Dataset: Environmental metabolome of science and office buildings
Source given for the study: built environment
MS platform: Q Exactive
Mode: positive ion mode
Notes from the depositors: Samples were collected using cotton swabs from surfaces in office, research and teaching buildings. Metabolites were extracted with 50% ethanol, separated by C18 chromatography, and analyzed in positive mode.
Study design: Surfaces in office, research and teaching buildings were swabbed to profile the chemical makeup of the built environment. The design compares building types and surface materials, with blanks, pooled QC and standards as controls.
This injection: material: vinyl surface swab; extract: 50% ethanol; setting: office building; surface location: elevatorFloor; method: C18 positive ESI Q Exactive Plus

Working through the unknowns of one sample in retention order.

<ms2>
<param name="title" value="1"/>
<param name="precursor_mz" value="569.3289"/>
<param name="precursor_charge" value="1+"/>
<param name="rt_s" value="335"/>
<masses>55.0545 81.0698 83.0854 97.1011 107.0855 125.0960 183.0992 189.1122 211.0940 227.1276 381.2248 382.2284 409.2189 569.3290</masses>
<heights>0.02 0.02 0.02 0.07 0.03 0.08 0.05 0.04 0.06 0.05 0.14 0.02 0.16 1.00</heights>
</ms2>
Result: Ion formula probably C28H50NaO10+.
Peak formulas, by exact mass: 55.0545 = C4H7+; 81.0698 = C6H9+; 83.0854 = C6H11+; 97.1011 = C7H13+; 107.0855 = C8H11+; 125.0960 = C8H13O+; 183.0992 = C8H16NaO3+; 189.1122 = C9H17O4+; 211.0940 = C9H16NaO4+; 227.1276 = C12H19O4+; 381.2248 = C19H34NaO6+; 409.2189 = C20H34NaO7+; 569.3290 = C28H50NaO10+ (precursor)

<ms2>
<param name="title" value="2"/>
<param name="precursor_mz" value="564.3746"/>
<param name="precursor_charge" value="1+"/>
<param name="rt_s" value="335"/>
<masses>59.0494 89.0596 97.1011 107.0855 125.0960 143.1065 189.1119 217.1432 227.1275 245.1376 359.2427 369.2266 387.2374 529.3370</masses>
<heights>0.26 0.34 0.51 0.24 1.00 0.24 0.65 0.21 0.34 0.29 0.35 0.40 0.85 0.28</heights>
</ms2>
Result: Ion formula probably C28H54NO10+.
Peak formulas, by exact mass: 59.0494 = C3H7O+; 89.0596 = C4H9O2+; 97.1011 = C7H13+; 107.0855 = C8H11+; 125.0960 = C8H13O+; 143.1065 = C8H15O2+; 189.1119 = C9H17O4+; 217.1432 = C11H21O4+; 227.1275 = C12H19O4+; 245.1376 = C12H21O5+; 359.2427 = C19H35O6+; 387.2374 = C20H35O7+; 529.3370 = C28H49O9+ loss of H2O + NH3

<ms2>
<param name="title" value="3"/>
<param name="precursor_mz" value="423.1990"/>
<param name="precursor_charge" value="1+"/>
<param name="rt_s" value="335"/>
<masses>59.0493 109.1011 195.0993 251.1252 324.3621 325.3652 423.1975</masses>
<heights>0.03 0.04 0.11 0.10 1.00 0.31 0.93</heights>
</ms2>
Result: Ion formula probably C20H32NaO8+. This scan alone may not settle the call.

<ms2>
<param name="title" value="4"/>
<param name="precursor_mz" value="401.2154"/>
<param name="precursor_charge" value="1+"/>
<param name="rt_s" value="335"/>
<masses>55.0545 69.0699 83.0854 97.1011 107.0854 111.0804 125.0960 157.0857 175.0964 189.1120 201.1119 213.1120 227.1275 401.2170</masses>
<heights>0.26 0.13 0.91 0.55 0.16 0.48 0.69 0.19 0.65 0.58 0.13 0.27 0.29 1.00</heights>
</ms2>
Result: Ion formula probably C20H33O8+.
Peak formulas, by exact mass: 55.0545 = C4H7+; 69.0699 = C5H9+; 83.0854 = C6H11+; 97.1011 = C7H13+; 107.0854 = C8H11+; 111.0804 = C7H11O+; 125.0960 = C8H13O+; 157.0857 = C8H13O3+; 175.0964 = C8H15O4+; 189.1120 = C9H17O4+; 201.1119 = C10H17O4+; 213.1120 = C11H17O4+; 227.1275 = C12H19O4+; 401.2170 = C20H33O8+ (precursor)

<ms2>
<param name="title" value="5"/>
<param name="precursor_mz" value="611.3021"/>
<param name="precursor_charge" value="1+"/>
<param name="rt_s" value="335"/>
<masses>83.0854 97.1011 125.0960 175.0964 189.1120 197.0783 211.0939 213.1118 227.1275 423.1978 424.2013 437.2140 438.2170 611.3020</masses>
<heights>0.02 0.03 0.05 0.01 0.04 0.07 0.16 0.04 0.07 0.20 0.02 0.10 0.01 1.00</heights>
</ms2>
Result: Ion formula probably C29H48NaO12+.
Peak formulas, by exact mass: 83.0854 = C6H11+; 97.1011 = C7H13+; 125.0960 = C8H13O+; 175.0964 = C8H15O4+; 189.1120 = C9H17O4+; 197.0783 = C8H14NaO4+; 211.0939 = C9H16NaO4+; 213.1118 = C11H17O4+; 227.1275 = C12H19O4+; 423.1978 = C20H32NaO8+; 437.2140 = C21H34NaO8+; 611.3020 = C29H48NaO12+ (precursor)

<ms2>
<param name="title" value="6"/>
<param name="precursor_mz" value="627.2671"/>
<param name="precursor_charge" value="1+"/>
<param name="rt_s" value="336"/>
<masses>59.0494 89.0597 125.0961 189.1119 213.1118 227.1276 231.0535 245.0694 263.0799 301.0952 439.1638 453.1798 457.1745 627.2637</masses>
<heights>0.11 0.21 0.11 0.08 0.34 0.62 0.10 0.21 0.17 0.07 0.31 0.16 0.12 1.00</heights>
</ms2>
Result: Small ions: 125.0961 C8H13O+, 89.0597 C4H9O2+, 59.0494 C3H7O+. Often a marker: 89.0597 (polyethylene glycol unit); isomers are possible. No formula scored well. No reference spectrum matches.

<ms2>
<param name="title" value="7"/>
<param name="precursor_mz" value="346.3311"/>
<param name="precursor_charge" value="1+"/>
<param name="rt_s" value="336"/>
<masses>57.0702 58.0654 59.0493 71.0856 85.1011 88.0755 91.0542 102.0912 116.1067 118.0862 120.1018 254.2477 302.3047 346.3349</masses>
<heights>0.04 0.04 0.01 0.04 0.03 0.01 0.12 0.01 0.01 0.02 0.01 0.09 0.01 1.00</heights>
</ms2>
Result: Tentative formulas, best first: C20H44NO3+ 0.67. If C20H44NO3+: fragments: 302.3047 C18H40NO2+, 120.1018 C5H14NO2+, 118.0862 C5H12NO2+, 116.1067 C6H14NO+, 102.0912 C5H12NO+, 91.0542 C7H7+, 88.0755 C4H10NO+, 85.1011 C6H13+, 71.0856 C5H11+, 59.0493 C3H7O+, 58.0654 C3H8N+, 57.0702 C4H9+. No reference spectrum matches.

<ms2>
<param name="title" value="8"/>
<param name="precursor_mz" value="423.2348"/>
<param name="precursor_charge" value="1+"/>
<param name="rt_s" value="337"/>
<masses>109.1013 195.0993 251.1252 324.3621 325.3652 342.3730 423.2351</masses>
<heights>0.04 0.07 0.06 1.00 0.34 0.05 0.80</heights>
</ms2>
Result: Ion formula probably C21H36NaO7+. This scan alone may not settle the call. Much of the strong signal is not assigned to this ion.

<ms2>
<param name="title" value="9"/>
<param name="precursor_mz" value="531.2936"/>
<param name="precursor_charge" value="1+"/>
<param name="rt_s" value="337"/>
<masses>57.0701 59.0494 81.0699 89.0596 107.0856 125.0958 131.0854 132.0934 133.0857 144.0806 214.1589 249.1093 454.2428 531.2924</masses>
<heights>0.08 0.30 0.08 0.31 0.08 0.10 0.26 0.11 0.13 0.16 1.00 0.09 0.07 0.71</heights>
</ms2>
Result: Small ions: 144.0806 C10H10N+, 133.0857 C6H13O3+, 131.0854 C10H11+, 125.0958 C8H13O+, 107.0856 C8H11+, 89.0596 C4H9O2+, 81.0699 C6H9+, 59.0494 C3H7O+, 57.0701 C4H9+. Often a marker: 89.0596 (polyethylene glycol unit); isomers are possible. No formula scored well. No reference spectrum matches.

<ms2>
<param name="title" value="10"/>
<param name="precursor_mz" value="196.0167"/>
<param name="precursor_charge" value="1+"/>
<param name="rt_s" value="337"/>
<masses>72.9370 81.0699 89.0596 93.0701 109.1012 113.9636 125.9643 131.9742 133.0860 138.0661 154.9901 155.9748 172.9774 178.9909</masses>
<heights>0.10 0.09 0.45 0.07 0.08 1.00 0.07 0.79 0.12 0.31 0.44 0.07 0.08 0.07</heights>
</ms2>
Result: Probably not a sample metabolite as such: iron adduct ion, FeC6H10N3O+.

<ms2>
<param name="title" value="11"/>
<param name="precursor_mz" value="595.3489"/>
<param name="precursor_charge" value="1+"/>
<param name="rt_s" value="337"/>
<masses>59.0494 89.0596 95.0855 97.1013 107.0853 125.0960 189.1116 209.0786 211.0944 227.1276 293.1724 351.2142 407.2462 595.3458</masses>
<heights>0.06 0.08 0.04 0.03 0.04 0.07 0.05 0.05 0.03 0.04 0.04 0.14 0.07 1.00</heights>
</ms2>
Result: Small ions: 125.0960 C8H13O+, 107.0853 C8H11+, 97.1013 C7H13+, 95.0855 C7H11+, 89.0596 C4H9O2+, 59.0494 C3H7O+. Often a marker: 89.0596 (polyethylene glycol unit); isomers are possible. No formula scored well. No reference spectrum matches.

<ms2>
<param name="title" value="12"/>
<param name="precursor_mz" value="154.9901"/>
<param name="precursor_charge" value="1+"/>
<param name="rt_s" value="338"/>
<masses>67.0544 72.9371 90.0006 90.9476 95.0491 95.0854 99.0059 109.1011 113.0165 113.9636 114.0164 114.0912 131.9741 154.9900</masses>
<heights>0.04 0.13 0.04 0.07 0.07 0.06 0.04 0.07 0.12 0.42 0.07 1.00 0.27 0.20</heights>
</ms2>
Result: Probably not a sample metabolite as such: iron adduct ion, FeC4H7N2O+. This scan alone may not settle the call.

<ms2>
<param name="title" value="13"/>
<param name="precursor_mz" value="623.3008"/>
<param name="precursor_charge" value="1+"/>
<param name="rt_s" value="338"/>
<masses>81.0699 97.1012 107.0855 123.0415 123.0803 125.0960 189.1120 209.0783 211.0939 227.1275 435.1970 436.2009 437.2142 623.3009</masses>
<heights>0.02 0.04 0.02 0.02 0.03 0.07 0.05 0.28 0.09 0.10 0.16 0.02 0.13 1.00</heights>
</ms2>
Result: Ion formula probably C30H48NaO12+.
Peak formulas, by exact mass: 81.0699 = C6H9+; 97.1012 = C7H13+; 107.0855 = C8H11+; 123.0415 = C5H8NaO2+; 123.0803 = C8H11O+; 125.0960 = C8H13O+; 189.1120 = C9H17O4+; 209.0783 = C9H14NaO4+; 211.0939 = C9H16NaO4+; 227.1275 = C12H19O4+; 437.2142 = C21H34NaO8+; 623.3009 = C30H48NaO12+ (precursor)

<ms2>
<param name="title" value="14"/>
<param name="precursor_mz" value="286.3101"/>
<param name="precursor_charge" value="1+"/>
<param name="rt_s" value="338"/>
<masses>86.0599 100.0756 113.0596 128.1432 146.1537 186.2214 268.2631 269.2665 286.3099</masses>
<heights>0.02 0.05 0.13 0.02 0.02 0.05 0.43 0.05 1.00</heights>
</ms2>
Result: Ion formula probably C18H40NO+.

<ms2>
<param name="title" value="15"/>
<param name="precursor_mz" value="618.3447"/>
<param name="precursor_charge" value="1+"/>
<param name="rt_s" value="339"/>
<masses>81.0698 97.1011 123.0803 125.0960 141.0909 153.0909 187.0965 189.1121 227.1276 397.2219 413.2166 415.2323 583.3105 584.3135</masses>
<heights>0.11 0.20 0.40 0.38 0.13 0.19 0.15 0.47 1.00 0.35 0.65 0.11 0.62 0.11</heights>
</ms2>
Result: Small ions: 141.0909 C8H13O2+, 125.0960 C8H13O+, 123.0803 C8H11O+, 97.1011 C7H13+, 81.0698 C6H9+. No formula scored well. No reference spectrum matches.

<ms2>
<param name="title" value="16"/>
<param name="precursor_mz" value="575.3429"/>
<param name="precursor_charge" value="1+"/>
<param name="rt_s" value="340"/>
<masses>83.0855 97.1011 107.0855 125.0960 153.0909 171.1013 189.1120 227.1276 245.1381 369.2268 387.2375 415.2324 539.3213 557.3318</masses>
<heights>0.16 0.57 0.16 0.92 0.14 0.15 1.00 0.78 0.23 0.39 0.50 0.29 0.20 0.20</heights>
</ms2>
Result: Ion formula probably C29H51O11+.
Peak formulas, by exact mass: 83.0855 = C6H11+; 97.1011 = C7H13+; 107.0855 = C8H11+; 125.0960 = C8H13O+; 153.0909 = C9H13O2+; 171.1013 = C9H15O3+; 189.1120 = C9H17O4+; 227.1276 = C12H19O4+; 245.1381 = C12H21O5+; 369.2268 = C20H33O6+; 387.2375 = C20H35O7+; 415.2324 = C21H35O8+; 539.3213 = C29H47O9+ loss of 2 H2O; 557.3318 = C29H49O10+ loss of H2O

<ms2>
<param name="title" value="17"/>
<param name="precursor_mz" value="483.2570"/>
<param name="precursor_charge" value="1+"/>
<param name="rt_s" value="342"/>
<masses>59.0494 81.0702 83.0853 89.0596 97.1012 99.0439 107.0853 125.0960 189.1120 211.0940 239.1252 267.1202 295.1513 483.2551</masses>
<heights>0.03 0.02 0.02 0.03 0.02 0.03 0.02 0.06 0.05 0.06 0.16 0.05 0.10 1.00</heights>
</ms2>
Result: Ion formula probably C23H40NaO9+.
Peak formulas, by exact mass: 59.0494 = C3H7O+; 81.0702 = C6H9+; 83.0853 = C6H11+; 89.0596 = C4H9O2+; 97.1012 = C7H13+; 99.0439 = C5H7O2+; 107.0853 = C8H11+; 125.0960 = C8H13O+; 189.1120 = C9H17O4+; 211.0940 = C9H16NaO4+; 239.1252 = C11H20NaO4+; 267.1202 = C12H20NaO5+; 295.1513 = C14H24NaO5+; 483.2551 = C23H40NaO9+ (precursor)

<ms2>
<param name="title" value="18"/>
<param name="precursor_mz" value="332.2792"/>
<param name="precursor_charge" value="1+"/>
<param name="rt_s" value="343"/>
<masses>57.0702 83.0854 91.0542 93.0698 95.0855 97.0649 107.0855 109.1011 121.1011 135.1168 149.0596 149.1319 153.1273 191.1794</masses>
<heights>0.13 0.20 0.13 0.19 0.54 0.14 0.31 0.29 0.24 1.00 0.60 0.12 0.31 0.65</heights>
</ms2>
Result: Likely formula C18H34O4 ([M+NH4]+, ion C18H38NO4+).
Peak formulas, by exact mass: 57.0702 = C4H9+; 83.0854 = C6H11+; 91.0542 = C7H7+; 93.0698 = C7H9+; 95.0855 = C7H11+; 97.0649 = C6H9O+; 107.0855 = C8H11+; 109.1011 = C8H13+; 121.1011 = C9H13+; 135.1168 = C10H15+; 149.1319 = C11H17+; 153.1273 = C10H17O+
Structure candidates for C18H34O4 [M+NH4]+, most likely first: CC(C)CC(C)(C#CC(C)(CC(C)C)OCCO)OCCO, p=0.15; not listed, p=0.85

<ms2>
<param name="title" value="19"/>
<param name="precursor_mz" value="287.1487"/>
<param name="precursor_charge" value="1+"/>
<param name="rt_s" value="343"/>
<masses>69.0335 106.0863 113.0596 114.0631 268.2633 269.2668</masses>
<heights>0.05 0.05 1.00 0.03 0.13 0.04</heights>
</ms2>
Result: Tentatively C=C(C)C(=O)OCCOCCOCCOC(=O)C(=C)C or a related isomer (C14H22O6, [M+H]+).
Peak formulas, by exact mass: 69.0335 = C4H5O+; 113.0596 = C6H9O2+
Structure candidates for C14H22O6 [M+H]+, most likely first: C=C(C)C(=O)OCCOCCOCCOC(=O)C(=C)C, p=0.39; not listed, p=0.61

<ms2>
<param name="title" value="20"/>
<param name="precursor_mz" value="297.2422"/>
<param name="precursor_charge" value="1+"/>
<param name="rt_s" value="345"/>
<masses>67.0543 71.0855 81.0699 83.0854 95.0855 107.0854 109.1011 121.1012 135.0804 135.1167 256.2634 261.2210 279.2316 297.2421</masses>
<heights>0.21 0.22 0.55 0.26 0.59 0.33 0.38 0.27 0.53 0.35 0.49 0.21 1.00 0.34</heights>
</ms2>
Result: A weak lead: FA 18:2;O, C18H32O3, [M+H]+.
Peak formulas, by exact mass: 67.0543 = C5H7+; 71.0855 = C5H11+; 81.0699 = C6H9+; 83.0854 = C6H11+; 95.0855 = C7H11+; 107.0854 = C8H11+; 109.1011 = C8H13+; 121.1012 = C9H13+; 135.0804 = C9H11O+; 135.1167 = C10H15+; 261.2210 = C18H29O+ loss of 2 H2O; 279.2316 = C18H31O2+ loss of H2O; 297.2421 = C18H33O3+ (precursor)

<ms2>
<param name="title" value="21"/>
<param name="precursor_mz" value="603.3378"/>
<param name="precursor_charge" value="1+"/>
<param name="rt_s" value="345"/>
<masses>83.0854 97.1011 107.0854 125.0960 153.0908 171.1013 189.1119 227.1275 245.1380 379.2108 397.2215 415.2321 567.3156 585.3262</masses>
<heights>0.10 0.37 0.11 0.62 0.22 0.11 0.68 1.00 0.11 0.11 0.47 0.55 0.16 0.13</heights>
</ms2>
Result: Ion formula probably C30H51O12+.
Peak formulas, by exact mass: 83.0854 = C6H11+; 97.1011 = C7H13+; 107.0854 = C8H11+; 125.0960 = C8H13O+; 153.0908 = C9H13O2+; 171.1013 = C9H15O3+; 189.1119 = C9H17O4+; 227.1275 = C12H19O4+; 245.1380 = C12H21O5+; 379.2108 = C21H31O6+; 397.2215 = C21H33O7+; 415.2321 = C21H35O8+; 567.3156 = C30H47O10+ loss of 2 H2O; 585.3262 = C30H49O11+ loss of H2O

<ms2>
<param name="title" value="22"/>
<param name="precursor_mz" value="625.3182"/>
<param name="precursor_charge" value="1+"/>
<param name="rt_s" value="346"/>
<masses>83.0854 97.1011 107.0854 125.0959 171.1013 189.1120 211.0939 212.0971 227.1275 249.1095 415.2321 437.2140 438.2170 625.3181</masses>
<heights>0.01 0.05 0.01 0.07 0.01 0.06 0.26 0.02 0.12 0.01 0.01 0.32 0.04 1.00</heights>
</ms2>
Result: Ion formula probably C30H50NaO12+.
Peak formulas, by exact mass: 83.0854 = C6H11+; 97.1011 = C7H13+; 125.0959 = C8H13O+; 171.1013 = C9H15O3+; 189.1120 = C9H17O4+; 211.0939 = C9H16NaO4+; 227.1275 = C12H19O4+; 249.1095 = C12H18NaO4+; 415.2321 = C21H35O8+; 437.2140 = C21H34NaO8+; 625.3181 = C30H50NaO12+ (precursor)

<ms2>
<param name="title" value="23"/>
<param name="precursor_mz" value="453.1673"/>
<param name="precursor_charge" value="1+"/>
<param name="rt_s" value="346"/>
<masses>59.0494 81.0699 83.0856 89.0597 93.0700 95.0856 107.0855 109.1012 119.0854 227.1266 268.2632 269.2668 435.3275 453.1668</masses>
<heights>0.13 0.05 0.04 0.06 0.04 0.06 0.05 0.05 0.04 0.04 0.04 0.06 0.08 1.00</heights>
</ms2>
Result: Ion formula probably C24H30KO6+. This scan alone may not settle the call.
Peak formulas, by exact mass: 59.0494 = C3H7O+; 81.0699 = C6H9+; 83.0856 = C6H11+; 93.0700 = C7H9+; 95.0856 = C7H11+; 107.0855 = C8H11+; 109.1012 = C8H13+; 119.0854 = C9H11+; 453.1668 = C24H30KO6+ (precursor)

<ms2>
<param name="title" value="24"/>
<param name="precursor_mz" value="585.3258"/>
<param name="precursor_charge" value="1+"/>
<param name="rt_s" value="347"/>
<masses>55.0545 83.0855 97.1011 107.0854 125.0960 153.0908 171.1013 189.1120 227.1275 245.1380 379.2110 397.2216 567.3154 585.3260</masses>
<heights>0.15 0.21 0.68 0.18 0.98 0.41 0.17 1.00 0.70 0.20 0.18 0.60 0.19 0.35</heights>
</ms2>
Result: Ion formula probably C30H49O11+.
Peak formulas, by exact mass: 55.0545 = C4H7+; 83.0855 = C6H11+; 97.1011 = C7H13+; 107.0854 = C8H11+; 125.0960 = C8H13O+; 153.0908 = C9H13O2+; 171.1013 = C9H15O3+; 189.1120 = C9H17O4+; 227.1275 = C12H19O4+; 245.1380 = C12H21O5+; 379.2110 = C21H31O6+; 397.2216 = C21H33O7+; 567.3154 = C30H47O10+ loss of H2O; 585.3260 = C30H49O11+ (precursor)

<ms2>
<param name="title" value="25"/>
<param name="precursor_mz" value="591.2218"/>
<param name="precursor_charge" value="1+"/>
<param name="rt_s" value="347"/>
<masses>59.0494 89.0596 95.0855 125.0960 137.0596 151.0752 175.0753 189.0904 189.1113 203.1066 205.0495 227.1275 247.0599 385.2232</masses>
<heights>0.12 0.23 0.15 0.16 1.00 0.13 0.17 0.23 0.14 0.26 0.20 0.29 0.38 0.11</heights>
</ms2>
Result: Tentative formulas, best first: C33H35O10+ 0.77. Top candidate: [M+H]+ of C33H34O10. If C33H35O10+: main product ions: 247.0599 C13H11O5+, 227.1275 C12H19O4+, 205.0495 C11H9O4+, 203.1066 C13H15O2+, 189.1113 C9H17O4+, 189.0904 C12H13O2+, 175.0753 C11H11O2+, 151.0752 C9H11O2+, 137.0596 C8H9O2+, 125.0960 C8H13O+, 95.0855 C7H11+, 89.0596 C4H9O2+, 59.0494 C3H7O+. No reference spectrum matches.

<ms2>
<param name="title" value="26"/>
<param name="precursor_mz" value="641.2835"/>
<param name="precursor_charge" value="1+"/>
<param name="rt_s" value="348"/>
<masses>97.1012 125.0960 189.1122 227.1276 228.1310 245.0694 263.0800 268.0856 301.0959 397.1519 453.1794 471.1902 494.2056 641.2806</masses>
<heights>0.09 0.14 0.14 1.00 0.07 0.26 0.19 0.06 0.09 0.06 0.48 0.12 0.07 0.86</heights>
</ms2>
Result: Small ions: 125.0960 C8H13O+, 97.1012 C7H13+. No formula scored well. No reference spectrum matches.

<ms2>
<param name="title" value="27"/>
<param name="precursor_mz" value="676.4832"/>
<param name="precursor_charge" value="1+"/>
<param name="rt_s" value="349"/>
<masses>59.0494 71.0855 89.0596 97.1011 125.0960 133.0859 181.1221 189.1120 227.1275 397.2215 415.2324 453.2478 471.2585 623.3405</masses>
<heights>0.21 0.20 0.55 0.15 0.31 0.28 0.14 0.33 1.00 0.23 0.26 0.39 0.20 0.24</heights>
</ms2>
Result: Tentatively CCCCCCCCOCCOCCOCCOCCOCCOCCOCCOCCOCCOCCOCCOCCO (C32H66O13, [M+NH4]+).
Peak formulas, by exact mass: 59.0494 = C3H7O+; 71.0855 = C5H11+; 89.0596 = C4H9O2+; 97.1011 = C7H13+; 125.0960 = C8H13O+; 133.0859 = C6H13O3+; 181.1221 = C11H17O2+; 189.1120 = C9H17O4+; 227.1275 = C12H19O4+
Structure candidates for C32H66O13 [M+NH4]+, most likely first: CCCCCCCCOCCOCCOCCOCCOCCOCCOCCOCCOCCOCCOCCOCCO, p=0.59; not listed, p=0.41

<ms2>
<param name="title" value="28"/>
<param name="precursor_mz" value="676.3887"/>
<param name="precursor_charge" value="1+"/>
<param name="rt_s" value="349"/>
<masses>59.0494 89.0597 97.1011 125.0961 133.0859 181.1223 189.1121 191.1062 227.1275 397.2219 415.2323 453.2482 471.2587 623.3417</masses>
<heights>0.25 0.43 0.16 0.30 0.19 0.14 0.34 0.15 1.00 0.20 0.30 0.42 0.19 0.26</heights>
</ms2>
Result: Small ions: 133.0859 C6H13O3+, 125.0961 C8H13O+, 97.1011 C7H13+, 89.0597 C4H9O2+, 59.0494 C3H7O+. Often a marker: 133.0859 (polyethylene glycol unit), 89.0597 (polyethylene glycol unit); isomers are possible. Tentative formulas, best first: C33H58NO13+ 0.31. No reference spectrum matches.

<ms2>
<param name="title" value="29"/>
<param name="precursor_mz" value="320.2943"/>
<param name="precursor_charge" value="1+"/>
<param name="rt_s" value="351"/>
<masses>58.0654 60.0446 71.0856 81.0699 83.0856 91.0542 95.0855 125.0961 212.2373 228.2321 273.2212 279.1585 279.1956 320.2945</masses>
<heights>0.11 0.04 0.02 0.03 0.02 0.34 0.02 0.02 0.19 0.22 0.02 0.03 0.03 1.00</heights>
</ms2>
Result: Likely formula C21H38NO ([M]+, ion C21H38NO+). Class: Benzene and substituted derivatives.
Peak formulas, by exact mass: 58.0654 = C3H8N+; 60.0446 = C2H6NO+; 71.0856 = C5H11+; 81.0699 = C6H9+; 83.0856 = C6H11+; 91.0542 = C7H7+; 95.0855 = C7H11+; 125.0961 = C8H13O+; 212.2373 = C14H30N+; 228.2321 = C14H30NO+ loss of C7H8; 320.2945 = C21H38NO+ (precursor)
Structure candidates for C21H38NO [M]+, most likely first: benzyl-(12-hydroxydodecyl)-dimethylazanium, C[N+](C)(CCCCCCCCCCCCO)Cc1ccccc1, p=0.30; benzyl-(2-hydroxydodecyl)-dimethylazanium, CCCCCCCCCCC(O)C[N+](C)(C)Cc1ccccc1, p=0.12; benzyl-(11-hydroxydodecyl)-dimethylazanium, CC(O)CCCCCCCCCC[N+](C)(C)Cc1ccccc1, p=0.10; not listed, p=0.48
